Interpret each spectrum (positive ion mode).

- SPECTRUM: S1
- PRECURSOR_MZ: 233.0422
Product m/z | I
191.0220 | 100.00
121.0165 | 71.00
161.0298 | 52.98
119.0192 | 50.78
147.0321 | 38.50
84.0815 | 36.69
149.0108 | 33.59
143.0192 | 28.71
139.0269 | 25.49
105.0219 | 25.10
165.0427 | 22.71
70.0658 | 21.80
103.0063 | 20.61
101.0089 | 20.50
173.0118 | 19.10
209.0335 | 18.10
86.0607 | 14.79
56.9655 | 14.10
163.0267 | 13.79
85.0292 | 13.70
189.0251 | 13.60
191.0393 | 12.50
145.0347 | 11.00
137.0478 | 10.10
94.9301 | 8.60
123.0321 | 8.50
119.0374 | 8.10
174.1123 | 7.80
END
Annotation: Small ions: 86.0607 C4H8NO+, 70.0658 C4H8N+. Often a marker: 70.0658 (proline immonium); isomers are possible. CE 27.5.

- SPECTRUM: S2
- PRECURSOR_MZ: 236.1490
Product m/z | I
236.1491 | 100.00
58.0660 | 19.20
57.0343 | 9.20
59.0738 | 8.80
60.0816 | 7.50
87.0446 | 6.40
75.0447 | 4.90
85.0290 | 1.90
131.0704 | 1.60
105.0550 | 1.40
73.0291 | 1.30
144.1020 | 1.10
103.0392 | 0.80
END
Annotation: [M+H]+ of C10H21NO5, probably C[N+](C)(C)C(CCOCC(O)CO)C(=O)[O-]. Likely class: Carboxylic acids and derivatives. CE 27.5.
Ranked candidates for C10H21NO5 [M+H]+: C[N+](C)(C)C(CCOCC(O)CO)C(=O)[O-] (0.76) | other (0.24)
Peak formulas, by exact mass: m/z 57.0343 C3H5O+ | m/z 58.0660 C3H8N+ | m/z 60.0816 C3H10N+ protonated trimethylamine | m/z 73.0291 C3H5O2+ | m/z 75.0447 C3H7O2+ | m/z 85.0290 C4H5O2+ | m/z 87.0446 C4H7O2+ | m/z 103.0392 C4H7O3+ | m/z 105.0550 C4H9O3+ (piece *COCC(O)CO) | m/z 131.0704 C6H11O3+ | m/z 144.1020 C7H14NO2+ (piece *CCC(C(=O)[O-])[N+](C)(C)C) | m/z 236.1491 precursor

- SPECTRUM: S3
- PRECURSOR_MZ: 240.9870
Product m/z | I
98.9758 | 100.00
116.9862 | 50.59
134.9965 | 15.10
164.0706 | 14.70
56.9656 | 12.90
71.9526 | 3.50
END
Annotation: Likely inorganic or metal-containing ion. CE 27.5.

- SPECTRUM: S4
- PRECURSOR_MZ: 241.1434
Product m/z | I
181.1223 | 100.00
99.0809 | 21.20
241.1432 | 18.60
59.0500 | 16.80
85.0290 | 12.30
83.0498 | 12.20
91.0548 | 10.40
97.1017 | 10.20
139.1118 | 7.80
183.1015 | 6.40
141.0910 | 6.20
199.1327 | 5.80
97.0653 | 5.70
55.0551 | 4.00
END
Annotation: C13H21O4+; most likely C13H20O4 as [M+H]+. No structure assigned. CE 27.5.
Ranked candidates for C13H20O4 [M+H]+: tridecane-2,4,10,12-tetrone, CC(=O)CC(=O)CCCCCC(=O)CC(C)=O (0.31) | CC(=O)CC(=O)CC(C)(C)CC(=O)CC(C)=O (in silico) (0.03) | other (0.66)
Peak formulas, by exact mass: m/z 55.0551 C4H7+ | m/z 59.0500 C3H7O+ | m/z 83.0498 C5H7O+ | m/z 85.0290 C4H5O2+ | m/z 91.0548 C7H7+ | m/z 97.0653 C6H9O+ | m/z 97.1017 C7H13+ | m/z 99.0809 C6H11O+ | m/z 139.1118 C9H15O+ | m/z 141.0910 C8H13O2+ | m/z 181.1223 C11H17O2+ (C2H4O2 lost) | m/z 183.1015 C10H15O3+ (C3H6O lost) | m/z 199.1327 C11H19O3+ (C2H2O lost) | m/z 241.1432 precursor

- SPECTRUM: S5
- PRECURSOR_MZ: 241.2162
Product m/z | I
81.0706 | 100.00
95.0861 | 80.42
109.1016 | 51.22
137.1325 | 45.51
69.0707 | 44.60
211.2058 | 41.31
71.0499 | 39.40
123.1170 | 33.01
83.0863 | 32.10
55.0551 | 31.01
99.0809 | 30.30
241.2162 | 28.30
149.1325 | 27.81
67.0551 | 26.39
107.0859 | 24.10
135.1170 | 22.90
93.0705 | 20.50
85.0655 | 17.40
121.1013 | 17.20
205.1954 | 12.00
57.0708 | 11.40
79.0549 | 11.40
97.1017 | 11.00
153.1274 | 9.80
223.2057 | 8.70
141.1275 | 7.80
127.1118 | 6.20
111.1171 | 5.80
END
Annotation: C15H29O2+; most likely C15H28O2 as [M+H]+. No structure assigned. CE 27.5.
Peak formulas, by exact mass: m/z 55.0551 C4H7+ | m/z 57.0708 C4H9+ | m/z 67.0551 C5H7+ | m/z 69.0707 C5H9+ | m/z 71.0499 C4H7O+ | m/z 79.0549 C6H7+ | m/z 81.0706 C6H9+ | m/z 83.0863 C6H11+ | m/z 85.0655 C5H9O+ | m/z 93.0705 C7H9+ | m/z 95.0861 C7H11+ | m/z 97.1017 C7H13+ | m/z 99.0809 C6H11O+ | m/z 107.0859 C8H11+ | m/z 109.1016 C8H13+ | m/z 111.1171 C8H15+ | m/z 121.1013 C9H13+ | m/z 123.1170 C9H15+ | m/z 127.1118 C8H15O+ | m/z 137.1325 C10H17+ | m/z 141.1275 C9H17O+ | m/z 153.1274 C10H17O+ (C5H12O lost) | m/z 205.1954 C15H25+ (2 H2O lost) | m/z 211.2058 C14H27O+ (CH2O lost) | m/z 223.2057 C15H27O+ (H2O lost) | m/z 241.2162 precursor

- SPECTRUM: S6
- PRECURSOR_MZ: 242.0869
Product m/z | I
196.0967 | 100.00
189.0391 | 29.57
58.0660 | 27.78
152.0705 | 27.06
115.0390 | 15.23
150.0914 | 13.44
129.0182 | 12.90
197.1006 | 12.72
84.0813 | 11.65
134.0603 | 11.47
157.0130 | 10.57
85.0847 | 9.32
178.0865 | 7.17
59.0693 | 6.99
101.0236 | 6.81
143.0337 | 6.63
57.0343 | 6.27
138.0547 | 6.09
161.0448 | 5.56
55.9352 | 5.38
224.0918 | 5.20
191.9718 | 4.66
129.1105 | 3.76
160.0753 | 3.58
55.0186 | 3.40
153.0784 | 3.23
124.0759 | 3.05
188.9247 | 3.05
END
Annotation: Tentative composition C7H16NO8+. The call may need more than this one scan. CE 27.5.

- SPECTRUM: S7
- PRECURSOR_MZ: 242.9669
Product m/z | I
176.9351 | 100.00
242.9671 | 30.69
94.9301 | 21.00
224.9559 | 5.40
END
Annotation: Likely inorganic or metal-containing ion. CE 27.5.

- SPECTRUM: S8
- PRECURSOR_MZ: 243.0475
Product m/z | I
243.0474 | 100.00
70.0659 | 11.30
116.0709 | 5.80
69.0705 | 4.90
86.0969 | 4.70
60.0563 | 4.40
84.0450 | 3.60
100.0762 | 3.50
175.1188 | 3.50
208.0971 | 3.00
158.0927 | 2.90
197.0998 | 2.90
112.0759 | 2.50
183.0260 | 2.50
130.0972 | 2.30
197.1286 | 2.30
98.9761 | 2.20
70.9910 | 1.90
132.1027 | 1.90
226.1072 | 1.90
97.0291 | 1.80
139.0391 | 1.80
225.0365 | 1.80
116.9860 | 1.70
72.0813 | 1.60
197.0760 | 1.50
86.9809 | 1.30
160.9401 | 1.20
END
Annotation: Losses from the precursor: H2O to 225.0365, C2H4O2 to 183.0260. Small ions: 97.0291 C5H5O2+. CE 27.5.

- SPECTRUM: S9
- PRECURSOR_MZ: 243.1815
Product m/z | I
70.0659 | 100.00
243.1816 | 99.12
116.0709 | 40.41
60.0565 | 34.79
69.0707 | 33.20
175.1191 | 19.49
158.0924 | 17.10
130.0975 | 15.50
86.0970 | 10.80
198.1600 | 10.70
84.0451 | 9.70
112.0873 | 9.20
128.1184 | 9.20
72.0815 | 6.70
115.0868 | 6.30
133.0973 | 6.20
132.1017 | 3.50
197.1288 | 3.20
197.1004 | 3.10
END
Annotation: Tentatively CC(C)=CCN=C(N)NCCCC(N)C(=O)O (C11H22N4O2, [M+H]+). Likely class: Carboxylic acids and derivatives. CE 27.5.
Ranked candidates for C11H22N4O2 [M+H]+: CC(C)=CCN=C(N)NCCCC(N)C(=O)O (0.67) | other (0.33)
Peak formulas, by exact mass: m/z 69.0707 C5H9+ | m/z 70.0659 C4H8N+ | m/z 72.0815 C4H10N+ | m/z 84.0451 C4H6NO+ | m/z 86.0970 C5H12N+ | m/z 112.0873 C5H10N3+ | m/z 115.0868 C5H11N2O+ | m/z 116.0709 C5H10NO2+ | m/z 128.1184 C6H14N3+ | m/z 130.0975 C5H12N3O+ | m/z 133.0973 C5H13N2O2+ | m/z 158.0924 C6H12N3O2+ (C5H11N lost) | m/z 175.1191 C6H15N4O2+ (C5H8 lost) | m/z 198.1600 C10H20N3O+ (CH3NO lost) | m/z 243.1816 precursor

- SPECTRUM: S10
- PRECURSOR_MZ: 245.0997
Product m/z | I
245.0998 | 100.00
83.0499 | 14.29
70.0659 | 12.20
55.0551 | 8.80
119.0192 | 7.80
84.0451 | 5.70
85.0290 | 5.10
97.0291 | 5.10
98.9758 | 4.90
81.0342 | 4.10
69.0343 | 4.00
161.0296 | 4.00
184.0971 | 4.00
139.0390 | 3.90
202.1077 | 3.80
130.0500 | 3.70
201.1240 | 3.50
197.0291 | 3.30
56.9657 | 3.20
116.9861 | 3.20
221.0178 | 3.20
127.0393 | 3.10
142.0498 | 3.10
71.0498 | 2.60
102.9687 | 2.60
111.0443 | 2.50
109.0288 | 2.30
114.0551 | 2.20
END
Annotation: Small ions: 114.0551 C5H8NO2+, 71.0498 C4H7O+. CE 27.5.

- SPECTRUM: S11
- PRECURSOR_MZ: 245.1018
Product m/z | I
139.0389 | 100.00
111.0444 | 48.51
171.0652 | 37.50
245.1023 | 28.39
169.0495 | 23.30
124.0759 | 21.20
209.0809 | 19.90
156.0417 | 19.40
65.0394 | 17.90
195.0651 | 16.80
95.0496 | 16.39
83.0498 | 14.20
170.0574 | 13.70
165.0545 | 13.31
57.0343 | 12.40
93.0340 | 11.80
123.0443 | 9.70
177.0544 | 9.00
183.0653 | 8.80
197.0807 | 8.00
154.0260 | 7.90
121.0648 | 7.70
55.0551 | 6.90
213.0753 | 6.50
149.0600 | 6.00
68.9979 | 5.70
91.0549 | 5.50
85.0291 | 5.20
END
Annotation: Tentatively 3-(4-hydroxy-3,5-dimethoxyphenoxy)propane-1,2-diol, COc1cc(OCC(O)CO)cc(OC)c1O or a related isomer (C11H16O6, [M+H]+). Likely class: Phenols. CE 27.5.
Ranked candidates for C11H16O6 [M+H]+: 3-(4-hydroxy-3,5-dimethoxyphenoxy)propane-1,2-diol, COc1cc(OCC(O)CO)cc(OC)c1O (0.26) | other (0.74)
Peak formulas, by exact mass: m/z 55.0551 C4H7+ | m/z 57.0343 C3H5O+ | m/z 65.0394 C5H5+ | m/z 68.9979 C3HO2+ | m/z 83.0498 C5H7O+ | m/z 85.0291 C4H5O2+ | m/z 91.0549 C7H7+ | m/z 93.0340 C6H5O+ | m/z 95.0496 C6H7O+ | m/z 111.0444 C6H7O2+ | m/z 121.0648 C8H9O+ | m/z 123.0443 C7H7O2+ | m/z 139.0389 C7H7O3+ | m/z 149.0600 C9H9O2+ (C2H8O4 lost) | m/z 156.0417 C7H8O4+• | m/z 165.0545 C9H9O3+ (C2H8O3 lost) | m/z 169.0495 C8H9O4+ (C3H8O2 lost) | m/z 170.0574 C8H10O4+• | m/z 171.0652 C8H11O4+ (C3H6O2 lost) | m/z 177.0544 C10H9O3+ (CH8O3 lost) | m/z 183.0653 C9H11O4+ (C2H6O2 lost) | m/z 195.0651 C10H11O4+ (CH6O2 lost) | m/z 197.0807 C10H13O4+ (CH4O2 lost) | m/z 209.0809 C11H13O4+ (2 H2O lost) | m/z 213.0753 C10H13O5+ (CH4O lost) | m/z 245.1023 precursor

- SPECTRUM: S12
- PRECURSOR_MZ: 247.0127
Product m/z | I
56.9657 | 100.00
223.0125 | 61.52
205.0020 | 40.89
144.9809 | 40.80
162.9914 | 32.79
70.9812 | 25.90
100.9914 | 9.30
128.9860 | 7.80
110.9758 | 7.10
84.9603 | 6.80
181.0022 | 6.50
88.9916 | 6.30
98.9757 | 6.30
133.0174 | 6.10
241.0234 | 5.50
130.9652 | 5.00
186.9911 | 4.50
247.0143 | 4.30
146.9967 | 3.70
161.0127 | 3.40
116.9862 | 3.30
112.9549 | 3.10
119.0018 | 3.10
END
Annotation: Likely calcium adduct ion: CaC7H11O7+. CE 27.5.

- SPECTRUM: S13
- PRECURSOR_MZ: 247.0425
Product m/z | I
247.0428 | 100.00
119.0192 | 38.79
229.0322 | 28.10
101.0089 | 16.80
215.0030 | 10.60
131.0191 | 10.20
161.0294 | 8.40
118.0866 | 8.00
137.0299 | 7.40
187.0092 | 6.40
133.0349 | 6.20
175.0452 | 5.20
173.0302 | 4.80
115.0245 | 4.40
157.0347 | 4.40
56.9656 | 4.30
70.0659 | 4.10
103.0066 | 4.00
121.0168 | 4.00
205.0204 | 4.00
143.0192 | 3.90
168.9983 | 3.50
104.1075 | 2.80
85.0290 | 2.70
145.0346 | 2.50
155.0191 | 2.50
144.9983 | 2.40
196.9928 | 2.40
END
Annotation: Losses from the precursor: H2O to 229.0322. Small ions: 85.0290 C4H5O2+. CE 27.5.

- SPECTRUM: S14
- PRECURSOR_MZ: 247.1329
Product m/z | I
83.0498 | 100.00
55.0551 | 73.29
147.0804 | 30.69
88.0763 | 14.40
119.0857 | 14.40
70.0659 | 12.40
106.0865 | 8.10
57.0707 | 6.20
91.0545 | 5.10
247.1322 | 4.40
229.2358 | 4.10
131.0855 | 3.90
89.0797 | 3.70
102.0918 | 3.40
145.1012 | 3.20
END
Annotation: Small ions: 119.0857 C9H11+, 91.0545 C7H7+, 88.0763 C4H10NO+, 83.0498 C5H7O+. CE 27.5.

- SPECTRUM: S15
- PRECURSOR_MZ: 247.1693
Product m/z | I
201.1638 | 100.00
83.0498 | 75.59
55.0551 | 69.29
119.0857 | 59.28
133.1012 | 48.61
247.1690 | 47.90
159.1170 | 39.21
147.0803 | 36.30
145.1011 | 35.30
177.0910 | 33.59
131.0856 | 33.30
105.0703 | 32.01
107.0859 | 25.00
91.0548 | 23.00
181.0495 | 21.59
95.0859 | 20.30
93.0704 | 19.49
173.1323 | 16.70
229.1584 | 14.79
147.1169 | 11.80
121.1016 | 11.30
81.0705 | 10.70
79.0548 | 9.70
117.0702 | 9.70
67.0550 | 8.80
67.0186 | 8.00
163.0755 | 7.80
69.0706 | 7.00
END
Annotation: C16H23O2+; most likely C16H22O2 as [M+H]+. No structure assigned. CE 27.5.
Peak formulas, by exact mass: m/z 55.0551 C4H7+ | m/z 67.0186 C4H3O+ | m/z 67.0550 C5H7+ | m/z 69.0706 C5H9+ | m/z 79.0548 C6H7+ | m/z 81.0705 C6H9+ | m/z 83.0498 C5H7O+ | m/z 91.0548 C7H7+ | m/z 93.0704 C7H9+ | m/z 95.0859 C7H11+ | m/z 105.0703 C8H9+ | m/z 107.0859 C8H11+ | m/z 117.0702 C9H9+ | m/z 119.0857 C9H11+ | m/z 121.1016 C9H13+ | m/z 131.0856 C10H11+ | m/z 133.1012 C10H13+ | m/z 145.1011 C11H13+ | m/z 147.0803 C10H11O+ | m/z 147.1169 C11H15+ | m/z 159.1170 C12H15+ (C4H8O2 lost) | m/z 163.0755 C10H11O2+ (C6H12 lost) | m/z 173.1323 C13H17+ (C3H6O2 lost) | m/z 177.0910 C11H13O2+ (C5H10 lost) | m/z 201.1638 C15H21+ (CH2O2 lost) | m/z 229.1584 C16H21O+ (H2O lost) | m/z 247.1690 precursor

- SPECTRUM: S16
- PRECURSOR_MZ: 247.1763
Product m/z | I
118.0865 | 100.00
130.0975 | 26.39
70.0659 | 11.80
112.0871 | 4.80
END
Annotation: Tentative formulas, best first: C10H23N4O3+, score 0.50. Top candidate: [M+H]+ of C10H22N4O3. Under C10H23N4O3+: fragment formulas: 130.0975 C5H12N3O+, 118.0865 C5H12NO2+, 112.0871 C5H10N3+, 70.0659 C4H8N+. CE 27.5.

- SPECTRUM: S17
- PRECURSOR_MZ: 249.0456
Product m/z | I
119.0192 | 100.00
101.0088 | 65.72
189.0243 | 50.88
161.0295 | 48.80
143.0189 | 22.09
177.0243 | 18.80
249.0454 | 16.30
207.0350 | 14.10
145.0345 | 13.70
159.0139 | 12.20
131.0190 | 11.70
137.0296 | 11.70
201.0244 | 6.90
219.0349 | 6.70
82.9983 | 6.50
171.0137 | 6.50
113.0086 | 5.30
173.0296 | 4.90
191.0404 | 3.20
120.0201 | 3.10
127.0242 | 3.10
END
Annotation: Losses from the precursor: C2H2O to 207.0350, C2H4O2 to 189.0243. CE 27.5.

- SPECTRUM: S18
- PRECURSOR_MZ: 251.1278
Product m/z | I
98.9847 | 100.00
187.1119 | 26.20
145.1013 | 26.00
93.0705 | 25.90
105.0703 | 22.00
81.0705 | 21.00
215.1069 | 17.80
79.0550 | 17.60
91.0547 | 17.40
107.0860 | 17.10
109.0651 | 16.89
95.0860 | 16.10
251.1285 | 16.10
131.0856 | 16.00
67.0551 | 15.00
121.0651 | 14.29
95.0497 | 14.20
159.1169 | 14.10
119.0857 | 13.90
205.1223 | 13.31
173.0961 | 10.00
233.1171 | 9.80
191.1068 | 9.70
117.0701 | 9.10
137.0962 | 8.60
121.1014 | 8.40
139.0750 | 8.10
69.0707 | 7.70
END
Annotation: The ion is C14H19O4+. CE 27.5.
Peak formulas, by exact mass: m/z 67.0551 C5H7+ | m/z 69.0707 C5H9+ | m/z 79.0550 C6H7+ | m/z 81.0705 C6H9+ | m/z 91.0547 C7H7+ | m/z 93.0705 C7H9+ | m/z 95.0497 C6H7O+ | m/z 95.0860 C7H11+ | m/z 105.0703 C8H9+ | m/z 107.0860 C8H11+ | m/z 109.0651 C7H9O+ | m/z 117.0701 C9H9+ | m/z 119.0857 C9H11+ | m/z 121.0651 C8H9O+ | m/z 121.1014 C9H13+ | m/z 131.0856 C10H11+ | m/z 137.0962 C9H13O+ | m/z 139.0750 C8H11O2+ | m/z 145.1013 C11H13+ | m/z 159.1169 C12H15+ (C2H4O4 lost) | m/z 173.0961 C12H13O+ (C2H6O3 lost) | m/z 187.1119 C13H15O+ (CH2O2 + H2O lost) | m/z 191.1068 C12H15O2+ (C2H4O2 lost) | m/z 205.1223 C13H17O2+ (CH2O2 lost) | m/z 215.1069 C14H15O2+ (2 H2O lost) | m/z 233.1171 C14H17O3+ (H2O lost) | m/z 251.1285 precursor

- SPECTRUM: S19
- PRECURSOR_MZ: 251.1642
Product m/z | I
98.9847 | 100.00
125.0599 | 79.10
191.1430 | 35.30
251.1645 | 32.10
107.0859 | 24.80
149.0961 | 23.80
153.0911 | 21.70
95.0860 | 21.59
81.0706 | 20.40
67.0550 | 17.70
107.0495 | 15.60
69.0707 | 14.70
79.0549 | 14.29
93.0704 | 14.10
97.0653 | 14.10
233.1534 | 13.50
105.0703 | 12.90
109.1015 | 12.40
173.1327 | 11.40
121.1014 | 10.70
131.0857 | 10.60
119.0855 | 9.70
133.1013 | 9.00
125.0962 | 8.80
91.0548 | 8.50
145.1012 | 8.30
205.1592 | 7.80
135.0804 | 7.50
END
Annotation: C15H23O3+; most likely C15H22O3 as [M+H]+. No structure assigned. CE 27.5.
Peak formulas, by exact mass: m/z 67.0550 C5H7+ | m/z 69.0707 C5H9+ | m/z 79.0549 C6H7+ | m/z 81.0706 C6H9+ | m/z 91.0548 C7H7+ | m/z 93.0704 C7H9+ | m/z 95.0860 C7H11+ | m/z 97.0653 C6H9O+ | m/z 105.0703 C8H9+ | m/z 107.0495 C7H7O+ | m/z 107.0859 C8H11+ | m/z 109.1015 C8H13+ | m/z 119.0855 C9H11+ | m/z 121.1014 C9H13+ | m/z 125.0599 C7H9O2+ | m/z 125.0962 C8H13O+ | m/z 131.0857 C10H11+ | m/z 133.1013 C10H13+ | m/z 135.0804 C9H11O+ | m/z 145.1012 C11H13+ | m/z 149.0961 C10H13O+ | m/z 153.0911 C9H13O2+ (C6H10O lost) | m/z 173.1327 C13H17+ (C2H6O3 lost) | m/z 191.1430 C13H19O+ (C2H4O2 lost) | m/z 205.1592 C14H21O+ (CH2O2 lost) | m/z 233.1534 C15H21O2+ (H2O lost) | m/z 251.1645 precursor

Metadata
Study organism: Callistemon rigidus
Acquired on: Q Exactive
Project: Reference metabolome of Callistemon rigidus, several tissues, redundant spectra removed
